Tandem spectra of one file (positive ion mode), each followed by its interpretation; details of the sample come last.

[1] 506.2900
strong (>30%): 88.0395 [C3H6NO2+]
medium (5-30%): 265.2516 195.0031 184.0734 [C5H15NO4P+] 155.0106 [C3H8O5P+] 124.9999 [C2H6O4P+] 104.1071 [C5H14NO+] 98.9841 [H4O4P+] 86.0967 [C5H12N+]
weak (<5%): 181.0264 135.1167 109.1010 95.0857 [C7H11+] 70.0291
Best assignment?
Tentatively the lipid LPS O-18:3 (C24H44NO8P, [M+H]+). Estimated probability 0.53. tR 393 s.

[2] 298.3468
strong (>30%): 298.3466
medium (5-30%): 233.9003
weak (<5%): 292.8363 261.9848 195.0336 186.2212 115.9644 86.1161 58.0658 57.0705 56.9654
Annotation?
Tentative composition C20H44N+. A better scan would help confirm this. tR 398 s.

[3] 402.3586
strong (>30%): 283.2631 [C18H35O2+] 85.0286 [C4H5O2+]
medium (5-30%): 402.3535 86.0320 60.0813 [C3H10N+]
weak (<5%): 360.8229 342.2731 286.0473 284.2661 231.0062 174.1163 87.0327 71.0859 61.0846
What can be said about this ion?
Tentative composition C23H48NO4+. Estimated probability 0.63. tR 398 s.

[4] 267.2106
strong (>30%): 267.2110 [C20H27+ precursor] 220.9067 183.1169 [C14H15+ (C6H12 lost)]
medium (5-30%): 225.1641 [C17H21+ (C3H6 lost)] 211.1481 [C16H19+ (C4H8 lost)] 202.8962 197.1329 [C15H17+ (C5H10 lost)] 192.9117 169.1013 [C13H13+ (C7H14 lost)] 155.0859 [C12H11+] 141.0700 [C11H9+] 129.0704 [C10H9+] 67.0547 [C5H7+] 57.0704 [C4H9+]
Which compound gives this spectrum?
Tentative composition C20H27+. Estimated probability 0.57. tR 393 s.

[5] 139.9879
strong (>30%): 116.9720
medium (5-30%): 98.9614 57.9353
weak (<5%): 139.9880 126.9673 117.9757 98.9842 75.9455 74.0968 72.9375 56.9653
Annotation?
Reads as inorganic or metal-containing ion. A better scan would help confirm this. Estimated probability 0.78. tR 394 s.

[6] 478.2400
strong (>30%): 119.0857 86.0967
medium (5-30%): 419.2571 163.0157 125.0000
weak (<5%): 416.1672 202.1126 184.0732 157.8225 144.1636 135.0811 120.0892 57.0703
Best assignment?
Small ions: 119.0857 C9H11+, 86.0967 C5H12N+. tR 396 s.

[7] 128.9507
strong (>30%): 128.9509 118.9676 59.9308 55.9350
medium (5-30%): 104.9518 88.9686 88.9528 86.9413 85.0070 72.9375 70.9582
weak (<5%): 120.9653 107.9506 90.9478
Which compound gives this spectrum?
Reads as inorganic or metal-containing ion. Estimated probability 0.80. tR 396 s.

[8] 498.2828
strong (>30%): 313.2737 [C19H37O3+] 155.0105 [C3H8O5P+] 106.0500 [C3H8NO3+] 88.0395 [C3H6NO2+]
medium (5-30%): 393.2406 [C19H38O6P+] 326.2685 [C19H36NO3+] 314.2764 133.0860 [C6H13O3+] 98.9845 [H4O4P+] 95.0858 [C7H11+] 89.0599 [C4H9O2+] 71.0859 [C5H11+] 60.0449 [C2H6NO+] 57.0704 [C4H9+]
Which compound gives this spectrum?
Tentatively the lipid LPS 16:0 (C22H44NO9P, [M+H]+). Estimated probability 0.60. tR 395 s.

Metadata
Source: Mus musculus
Acquired on: Q Exactive
Preparation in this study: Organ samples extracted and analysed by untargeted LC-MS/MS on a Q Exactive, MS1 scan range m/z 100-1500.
Material: lung
Sex: female
Title: ABX 3D Mouse Plates 22-28
Accession: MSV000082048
